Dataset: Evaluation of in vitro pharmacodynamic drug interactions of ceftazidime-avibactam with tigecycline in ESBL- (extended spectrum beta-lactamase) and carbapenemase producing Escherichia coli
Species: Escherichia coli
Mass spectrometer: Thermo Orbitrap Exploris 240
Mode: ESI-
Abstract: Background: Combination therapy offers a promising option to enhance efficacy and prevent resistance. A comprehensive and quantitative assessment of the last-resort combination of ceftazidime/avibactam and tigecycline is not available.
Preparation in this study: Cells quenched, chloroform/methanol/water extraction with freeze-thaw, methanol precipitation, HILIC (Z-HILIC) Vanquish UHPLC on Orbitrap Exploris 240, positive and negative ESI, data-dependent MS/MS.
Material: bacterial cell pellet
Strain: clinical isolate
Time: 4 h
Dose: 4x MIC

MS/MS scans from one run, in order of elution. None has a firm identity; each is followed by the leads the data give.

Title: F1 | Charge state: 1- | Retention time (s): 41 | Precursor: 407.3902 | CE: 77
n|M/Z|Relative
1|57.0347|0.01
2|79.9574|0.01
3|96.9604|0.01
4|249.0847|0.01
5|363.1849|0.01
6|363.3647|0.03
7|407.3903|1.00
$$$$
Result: Tentative composition C27H51O2-. (p = 0.77).
Peak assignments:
- 407.3903: precursor
- 363.3647: C25H47O- loss of C2H4O
- 57.0347: C3H5O-

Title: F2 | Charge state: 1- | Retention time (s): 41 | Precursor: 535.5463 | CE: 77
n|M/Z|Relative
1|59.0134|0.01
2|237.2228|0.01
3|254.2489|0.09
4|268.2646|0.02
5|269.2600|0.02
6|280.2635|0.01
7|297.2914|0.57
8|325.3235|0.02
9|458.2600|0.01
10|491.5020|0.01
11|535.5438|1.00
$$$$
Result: Tentative composition C36H71O2-.

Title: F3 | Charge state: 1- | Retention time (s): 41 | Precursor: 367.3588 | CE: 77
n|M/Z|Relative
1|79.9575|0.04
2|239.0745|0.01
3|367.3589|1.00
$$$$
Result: Tentative composition C24H47O2-.

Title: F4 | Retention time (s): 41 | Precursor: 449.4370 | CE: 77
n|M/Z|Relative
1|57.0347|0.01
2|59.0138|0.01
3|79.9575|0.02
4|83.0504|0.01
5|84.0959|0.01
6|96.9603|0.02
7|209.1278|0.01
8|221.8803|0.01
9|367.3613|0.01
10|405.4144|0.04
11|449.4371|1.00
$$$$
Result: Ion formula C30H57O2-; adduct and structure open. A better scan would help confirm this.

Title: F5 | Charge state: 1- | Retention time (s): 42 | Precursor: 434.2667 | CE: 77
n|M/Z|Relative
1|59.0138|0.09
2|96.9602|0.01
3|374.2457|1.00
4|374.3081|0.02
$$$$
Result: Tentative composition C23H36N3O5-. (p = 0.71).
Peak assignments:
- 374.2457: C21H32N3O3- loss of C2H4O2
- 59.0138: C2H3O2-

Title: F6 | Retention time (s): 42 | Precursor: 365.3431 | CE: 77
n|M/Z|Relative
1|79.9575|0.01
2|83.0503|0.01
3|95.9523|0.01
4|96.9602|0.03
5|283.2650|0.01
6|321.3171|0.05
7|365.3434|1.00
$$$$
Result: Tentatively the lipid FA 24:1 (C24H46O2, [M-H]-). (p = 0.50).
Peak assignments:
- 365.3434: precursor
- 321.3171: C22H41O- loss of C2H4O
- 283.2650: C18H35O2- loss of C6H10
- 83.0503: C5H7O-

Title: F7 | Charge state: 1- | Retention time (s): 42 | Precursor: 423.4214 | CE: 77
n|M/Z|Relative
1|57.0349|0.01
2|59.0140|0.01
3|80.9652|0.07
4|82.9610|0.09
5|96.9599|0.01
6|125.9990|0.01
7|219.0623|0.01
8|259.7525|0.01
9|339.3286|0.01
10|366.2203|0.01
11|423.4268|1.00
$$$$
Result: No formula scored well. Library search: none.

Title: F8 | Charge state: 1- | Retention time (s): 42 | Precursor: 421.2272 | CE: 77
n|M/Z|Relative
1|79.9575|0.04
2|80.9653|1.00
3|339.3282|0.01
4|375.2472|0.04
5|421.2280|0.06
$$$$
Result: Tentatively Docusate, CCCCC(CC)COC(=O)CC(C(=O)OCC(CC)CCCC)S(=O)(=O)O (C20H38O7S, [M-H]-). Class: Fatty Acyls. (p = 0.52).
Peak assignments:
- 421.2280: precursor
- 80.9653: HO3S-
Chance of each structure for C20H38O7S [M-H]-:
- Docusate, CCCCC(CC)COC(=O)CC(C(=O)OCC(CC)CCCC)S(=O)(=O)O (0.52)
- 1,4-dioctoxy-1,4-dioxobutane-2-sulfonic acid, CCCCCCCCOC(=O)CC(C(=O)OCCCCCCCC)S(=O)(=O)O (0.10)
- CC(COC(=O)CC(C(=O)OCC(C)CC(C)(C)C)S(=O)(=O)O)CC(C)(C)C (0.06)
- CCCC(C)C(CC)OC(=O)CC(C(=O)OC(CC)C(C)CCC)S(=O)(=O)O (0.05)
- other (0.27)

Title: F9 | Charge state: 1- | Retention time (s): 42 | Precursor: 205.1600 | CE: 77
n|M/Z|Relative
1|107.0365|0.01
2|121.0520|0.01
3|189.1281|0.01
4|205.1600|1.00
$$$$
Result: Ion C14H21O-, likely [M-H]- of C14H22O; structure open.

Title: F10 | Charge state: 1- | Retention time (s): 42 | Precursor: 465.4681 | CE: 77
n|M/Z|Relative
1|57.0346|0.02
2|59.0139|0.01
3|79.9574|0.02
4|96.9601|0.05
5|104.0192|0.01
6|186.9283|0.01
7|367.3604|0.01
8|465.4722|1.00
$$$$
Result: No formula scored well. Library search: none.

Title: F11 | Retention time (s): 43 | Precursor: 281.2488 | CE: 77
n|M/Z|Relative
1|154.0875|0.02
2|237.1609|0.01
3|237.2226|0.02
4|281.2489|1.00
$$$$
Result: Tentative composition C18H33O2-. Possibly formed in the source.

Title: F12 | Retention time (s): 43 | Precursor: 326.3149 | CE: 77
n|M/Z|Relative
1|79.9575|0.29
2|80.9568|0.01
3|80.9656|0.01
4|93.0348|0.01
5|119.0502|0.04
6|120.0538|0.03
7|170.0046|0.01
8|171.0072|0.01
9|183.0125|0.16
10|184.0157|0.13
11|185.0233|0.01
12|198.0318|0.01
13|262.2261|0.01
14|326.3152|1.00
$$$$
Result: Tentative composition C21H41O2-. The selected precursor is its M+1 isotope peak.

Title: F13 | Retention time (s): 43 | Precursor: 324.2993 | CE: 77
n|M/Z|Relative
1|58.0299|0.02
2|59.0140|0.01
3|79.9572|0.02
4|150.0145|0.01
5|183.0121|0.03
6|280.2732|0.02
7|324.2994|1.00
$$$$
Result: Ion formula C21H39O2-; adduct and structure open. The selected precursor is its M+1 isotope peak.

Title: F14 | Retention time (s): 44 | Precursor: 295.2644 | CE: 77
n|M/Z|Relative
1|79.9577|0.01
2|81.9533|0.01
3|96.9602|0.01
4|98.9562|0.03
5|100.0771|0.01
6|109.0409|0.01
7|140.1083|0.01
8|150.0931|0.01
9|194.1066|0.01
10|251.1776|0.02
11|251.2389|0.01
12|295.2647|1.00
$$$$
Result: Tentative composition C19H35O2-. Possibly formed in the source.

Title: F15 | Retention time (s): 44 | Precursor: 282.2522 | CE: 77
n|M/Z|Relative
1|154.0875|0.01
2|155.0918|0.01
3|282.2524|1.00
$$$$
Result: Ion formula C18H33O2-; adduct and structure open. The selected precursor is its M+1 isotope peak.

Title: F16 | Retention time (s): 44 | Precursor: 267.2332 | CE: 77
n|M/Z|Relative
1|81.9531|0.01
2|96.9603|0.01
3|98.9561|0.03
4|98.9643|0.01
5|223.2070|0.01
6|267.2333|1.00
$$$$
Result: Ion formula C17H31O2-; adduct and structure open. Possibly formed in the source.

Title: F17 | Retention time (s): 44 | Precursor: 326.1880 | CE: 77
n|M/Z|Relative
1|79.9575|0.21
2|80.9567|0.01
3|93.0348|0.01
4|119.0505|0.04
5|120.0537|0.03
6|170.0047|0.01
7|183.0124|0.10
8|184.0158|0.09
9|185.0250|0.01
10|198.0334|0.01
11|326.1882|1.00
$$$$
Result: Ion C18H29O3S-, likely [M-H]- of C18H30O3S; structure open. Class: Benzene and substituted derivatives. The selected precursor is its M+1 isotope peak. (p = 0.92)

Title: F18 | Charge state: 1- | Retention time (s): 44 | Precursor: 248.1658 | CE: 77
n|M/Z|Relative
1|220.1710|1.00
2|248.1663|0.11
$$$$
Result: Tentative composition C15H22NO2-. A better scan would help confirm this. (p = 0.80).
Peak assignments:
- 248.1663: precursor
- 220.1710: C14H22NO- loss of CO

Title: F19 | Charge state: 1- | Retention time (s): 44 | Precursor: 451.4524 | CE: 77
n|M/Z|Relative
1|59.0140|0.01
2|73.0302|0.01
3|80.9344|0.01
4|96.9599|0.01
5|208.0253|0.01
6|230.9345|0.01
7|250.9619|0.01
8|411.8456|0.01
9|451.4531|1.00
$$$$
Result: Tentative composition C30H59O2-.

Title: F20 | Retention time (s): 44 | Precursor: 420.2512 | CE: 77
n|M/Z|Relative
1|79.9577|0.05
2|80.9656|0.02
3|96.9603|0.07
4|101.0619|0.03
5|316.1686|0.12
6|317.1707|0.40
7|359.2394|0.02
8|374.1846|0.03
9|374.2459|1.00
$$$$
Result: Tentative composition C22H34N3O5-. Class: Benzene and substituted derivatives. Another ion of the same compound would help confirm this. (p = 0.88).
Peak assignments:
- 374.2459: C21H32N3O3- loss of CH2O2
- 316.1686: C19H24O4-•

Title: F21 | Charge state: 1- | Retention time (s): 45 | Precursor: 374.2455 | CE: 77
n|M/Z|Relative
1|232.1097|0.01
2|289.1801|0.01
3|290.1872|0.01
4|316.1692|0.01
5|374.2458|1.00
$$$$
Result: Tentatively CC(C)(C)C(=O)Nc1cc(NC(=O)C(C)(C)C)cc(NC(=O)C(C)(C)C)c1 (C21H33N3O3, [M-H]-). Class: Benzene and substituted derivatives. (p = 0.55).
Peak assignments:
- 374.2458: precursor
- 290.1872: C16H24N3O2- loss of C5H8O
- 232.1097: C12H14N3O2- loss of C9H18O
Chance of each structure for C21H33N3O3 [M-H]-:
- CC(C)(C)C(=O)Nc1cc(NC(=O)C(C)(C)C)cc(NC(=O)C(C)(C)C)c1 (0.55)
- other (0.45)

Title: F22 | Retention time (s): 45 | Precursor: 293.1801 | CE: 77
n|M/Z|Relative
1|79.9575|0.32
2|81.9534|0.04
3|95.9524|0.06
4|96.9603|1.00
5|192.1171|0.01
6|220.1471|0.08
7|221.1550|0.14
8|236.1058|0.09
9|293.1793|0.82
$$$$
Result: [M-H]- of C14H30O4S; a weak lead is Myristyl sulfate, CCCCCCCCCCCCCCOS(=O)(=O)O or something close to it. Class: Organic sulfuric acids and derivatives. (p = 0.51).
Peak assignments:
- 293.1793: precursor
- 221.1550: C14H21O2- loss of H8O2S
- 96.9603: HO4S- loss of C14H28
Chance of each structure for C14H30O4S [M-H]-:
- Myristyl sulfate, CCCCCCCCCCCCCCOS(=O)(=O)O (0.51)
- sodium-tetradecyl-sulfate, CCCCC(CC)CCC(CC(C)C)OS(=O)(=O)O (0.11)
- other (0.38)

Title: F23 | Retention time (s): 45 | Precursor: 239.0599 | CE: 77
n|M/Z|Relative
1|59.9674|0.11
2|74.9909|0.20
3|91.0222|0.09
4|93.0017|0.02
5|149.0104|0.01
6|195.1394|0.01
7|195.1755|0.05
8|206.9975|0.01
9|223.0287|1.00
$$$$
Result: Tentative formulas, best first: C8H15O6S- 0.94. Top candidate: [M-H]- of C8H16O6S. If C8H15O6S-: assigned ions: 223.0287 C7H11O6S-, 91.0222 C3H7OS-, 74.9909 C2H3OS-. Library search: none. The spectrum may be mixed.

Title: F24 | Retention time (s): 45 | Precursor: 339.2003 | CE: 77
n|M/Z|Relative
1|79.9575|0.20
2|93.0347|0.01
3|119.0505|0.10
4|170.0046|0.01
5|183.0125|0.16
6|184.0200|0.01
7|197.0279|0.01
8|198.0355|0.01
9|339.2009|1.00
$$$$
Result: Likely calcium adduct ion: CaC13H35N2O3S-. (p = 0.50)

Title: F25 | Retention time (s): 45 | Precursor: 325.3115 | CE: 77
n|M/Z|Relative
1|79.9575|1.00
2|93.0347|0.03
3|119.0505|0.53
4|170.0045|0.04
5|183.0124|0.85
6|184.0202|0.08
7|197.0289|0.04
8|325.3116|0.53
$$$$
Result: Tentative composition C21H41O2-. The spectrum may be mixed.

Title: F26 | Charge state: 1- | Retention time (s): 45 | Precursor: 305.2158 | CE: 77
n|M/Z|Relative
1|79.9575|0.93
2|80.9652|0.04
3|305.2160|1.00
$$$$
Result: Likely 1-Hexadecanesulfonic acid, CCCCCCCCCCCCCCCCS(=O)(=O)O or a close isomer (C16H34O3S, [M-H]-). Class: Organic sulfonic acids and derivatives. (p = 0.80).
Peak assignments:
- 305.2160: precursor
- 80.9652: HO3S-
Chance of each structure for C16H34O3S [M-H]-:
- 1-Hexadecanesulfonic acid, CCCCCCCCCCCCCCCCS(=O)(=O)O (0.80)
- other (0.20)

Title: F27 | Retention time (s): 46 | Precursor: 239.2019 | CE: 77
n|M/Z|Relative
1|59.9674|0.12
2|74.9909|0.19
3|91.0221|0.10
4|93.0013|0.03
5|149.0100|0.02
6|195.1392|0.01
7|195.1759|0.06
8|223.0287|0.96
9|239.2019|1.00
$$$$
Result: Ion formula C15H27O2-; adduct and structure open. Much of the strong signal is not assigned to this ion.

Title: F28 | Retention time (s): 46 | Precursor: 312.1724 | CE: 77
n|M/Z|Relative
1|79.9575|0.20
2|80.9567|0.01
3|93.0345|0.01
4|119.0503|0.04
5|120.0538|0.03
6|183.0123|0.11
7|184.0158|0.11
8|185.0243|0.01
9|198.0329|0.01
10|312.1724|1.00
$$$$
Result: Ion C17H27O3S-, likely [M-H]- of C17H28O3S; structure open. The selected precursor is its M+1 isotope peak. (p = 0.93)

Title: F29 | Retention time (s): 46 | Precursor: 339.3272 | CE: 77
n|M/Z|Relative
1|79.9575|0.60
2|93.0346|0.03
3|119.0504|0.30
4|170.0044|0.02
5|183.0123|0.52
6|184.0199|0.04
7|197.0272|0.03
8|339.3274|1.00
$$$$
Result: Tentative composition C22H43O2-. The spectrum may be mixed.
